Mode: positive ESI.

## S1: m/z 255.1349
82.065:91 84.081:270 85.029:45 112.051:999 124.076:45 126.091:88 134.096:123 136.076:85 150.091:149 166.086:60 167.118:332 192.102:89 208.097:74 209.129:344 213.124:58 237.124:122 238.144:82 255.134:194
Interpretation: Best ion formula, uncertain: C12H19N2O4+. Confidence 0.77. Retention time: 1.2 min.
Assigned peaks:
- 82.065 C5H8N+ (C7H11NO4 lost)
- 84.081 C5H10N+ (C7H9NO4 lost)
- 85.029 C4H5O2+ (C8H14N2O2 lost)
- 124.076 C7H10NO+ (C5H9NO3 lost)
- 126.091 C7H12NO+ (C5H7NO3 lost)
- 134.096 C9H12N+ (C3H7NO4 lost)
- 136.076 C8H10NO+ (C4H9NO3 lost)
- 150.091 C9H12NO+ (C3H7NO3 lost)
- 166.086 C9H12NO2+ (C3H7NO2 lost)
- 167.118 C9H15N2O+ (C3H4O3 lost)
- 192.102 C11H14NO2+ (CH5NO2 lost)
- 208.097 C11H14NO3+ (CH5NO lost)
- 209.129 C11H17N2O2+ (CH2O2 lost)
- 213.124 C10H17N2O3+ (C2H2O lost)
- 237.124 C12H17N2O3+ (H2O lost)
- 255.134 C12H19N2O4+ precursor
Ranked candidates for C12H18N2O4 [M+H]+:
- 2-acetamido-6-(5-oxo-2H-pyrrol-1-yl)hexanoic acid, CC(=O)NC(CCCCN1CC=CC1=O)C(=O)O (0.08)
- pyrraline, NC(CCCCn1c(C=O)ccc1CO)C(=O)O (0.04)
- CC#CC(=O)NCCCCC(NC(C)=O)C(=O)O (in silico) (0.04)
- not listed (0.84)

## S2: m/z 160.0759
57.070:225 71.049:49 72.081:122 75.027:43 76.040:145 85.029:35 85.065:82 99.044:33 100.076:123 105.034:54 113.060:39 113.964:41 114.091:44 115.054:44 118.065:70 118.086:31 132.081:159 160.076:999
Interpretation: Best ion formula, uncertain: C10H10NO+. This spectrum alone may not be enough to confirm it. Retention time: 1.2 min.

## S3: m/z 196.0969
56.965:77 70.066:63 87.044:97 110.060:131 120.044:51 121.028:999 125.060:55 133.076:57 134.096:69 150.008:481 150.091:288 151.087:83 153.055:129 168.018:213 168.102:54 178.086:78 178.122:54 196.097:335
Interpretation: C10H14NO3+; most likely C10H13NO3 as [M+H]+. No structure assigned. Confidence 0.89. Retention time: 1.2 min.
Assigned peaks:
- 70.066 C4H8N+ (C6H6O3 lost)
- 87.044 C4H7O2+ (C6H7NO lost)
- 110.060 C6H8NO+ (C4H6O2 lost)
- 120.044 C7H6NO+ (C3H8O2 lost)
- 121.028 C7H5O2+ (C3H9NO lost)
- 125.060 C7H9O2+ (C3H5NO lost)
- 134.096 C9H12N+ (CH2O3 lost)
- 150.091 C9H12NO+ (CH2O2 lost)
- 153.055 C8H9O3+ (C2H5N lost)
- 168.102 C9H14NO2+ (CO lost)
- 178.086 C10H12NO2+ (H2O lost)
- 196.097 C10H14NO3+ precursor

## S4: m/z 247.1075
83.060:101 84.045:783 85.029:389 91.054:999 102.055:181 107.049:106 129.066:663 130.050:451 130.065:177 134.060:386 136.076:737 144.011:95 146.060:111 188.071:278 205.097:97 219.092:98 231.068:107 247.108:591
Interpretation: [M+H]+ of C13H14N2O3; best candidate, uncertain: Antineoplaston A10, O=C1CCC(NC(=O)Cc2ccccc2)C(=O)N1. Confidence 0.53. Retention time: 1.2 min.
Assigned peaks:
- 83.060 C4H7N2+ (C9H8O3 lost)
- 84.045 C4H6NO+ (C9H9NO2 lost)
- 85.029 C4H5O2+ (C9H10N2O lost)
- 91.054 C7H7+ (C6H8N2O3 lost)
- 102.055 C4H8NO2+ (C9H7NO lost)
- 107.049 C7H7O+ (C6H8N2O2 lost)
- 129.066 C5H9N2O2+ (C8H6O lost)
- 130.050 C5H8NO3+ (C8H7N lost)
- 130.065 C9H8N+ (C4H7NO3 lost)
- 134.060 C8H8NO+ (C5H7NO2 lost)
- 136.076 C8H10NO+ (C5H5NO2 lost)
- 146.060 C9H8NO+ (C4H7NO2 lost)
- 188.071 C11H10NO2+ (C2H5NO lost)
- 205.097 C11H13N2O2+ (C2H2O lost)
- 247.108 C13H15N2O3+ precursor
Ranked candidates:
- Antineoplaston A10, O=C1CCC(NC(=O)Cc2ccccc2)C(=O)N1 as [M+H]+ (0.53)
- Phenylacetylglutamine, NC(=O)CCC(NC(=O)Cc1ccccc1)C(=O)O as [M+H-H2O]+ (0.41)
- not listed (0.06)

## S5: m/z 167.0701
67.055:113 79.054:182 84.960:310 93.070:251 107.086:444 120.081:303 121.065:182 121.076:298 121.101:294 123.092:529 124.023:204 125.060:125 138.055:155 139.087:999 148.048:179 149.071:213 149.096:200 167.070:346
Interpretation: Neutral losses: C2H2O to 125.060, CH2O2 to 121.065, C2H2O3 to 93.070. Low-mass fragments fit 125.060 C7H9O2+, 121.076 C7H9N2+, 121.065 C8H9O+, 107.086 C8H11+, 93.070 C7H9+, 79.054 C6H7+, 67.055 C5H7+. Retention time: 1.2 min.

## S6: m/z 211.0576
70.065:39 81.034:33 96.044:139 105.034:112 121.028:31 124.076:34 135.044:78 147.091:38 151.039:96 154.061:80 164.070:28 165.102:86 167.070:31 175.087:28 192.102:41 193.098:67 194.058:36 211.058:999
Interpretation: Low-mass fragments fit 154.061 C6H8N3O2+, 81.034 C5H5O+. Retention time: 1.2 min.

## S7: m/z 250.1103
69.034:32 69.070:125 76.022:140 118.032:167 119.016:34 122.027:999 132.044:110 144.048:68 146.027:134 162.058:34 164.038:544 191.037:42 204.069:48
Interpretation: Best ion formula, uncertain: C10H20NO4S+. This scan alone may not settle the call. Confidence 0.78. Retention time: 1.2 min.
Assigned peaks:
- 69.070 C5H9+ (C5H11NO4S lost)
- 76.022 C2H6NS+ (C8H14O4 lost)
- 118.032 C4H8NOS+ (C6H12O3 lost)
- 122.027 C3H8NO2S+ (C7H12O2 lost)
- 132.044 C8H6NO+ (C2H14O3S lost)
- 144.048 C6H10NOS+ (C4H10O3 lost)
- 146.027 C5H8NO2S+ (C5H12O2 lost)
- 164.038 C5H10NO3S+ (C5H10O lost)
- 191.037 C7H11O4S+ (C3H9N lost)
- 204.069 C8H14NO3S+ (C2H6O lost)

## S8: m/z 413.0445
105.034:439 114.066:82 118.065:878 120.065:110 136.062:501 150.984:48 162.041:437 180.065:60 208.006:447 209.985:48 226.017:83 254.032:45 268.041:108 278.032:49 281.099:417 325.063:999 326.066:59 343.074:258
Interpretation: Low-mass fragments fit 162.041 C6H4N5O+, 136.062 C5H6N5+, 120.065 C4H10NO3+, 118.065 C8H8N+, 114.066 C4H8N3O+. Retention time: 1.3 min.

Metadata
Species: Homo sapiens
Acquired on: Q Exactive
Run details: method: C18 positive ESI, Q Exactive; extract: methanol; material: urine; clinical group: healthy
Dataset: Amerindians UrbanizationGradient
Keywords: feces, urine, skin, urban
MassIVE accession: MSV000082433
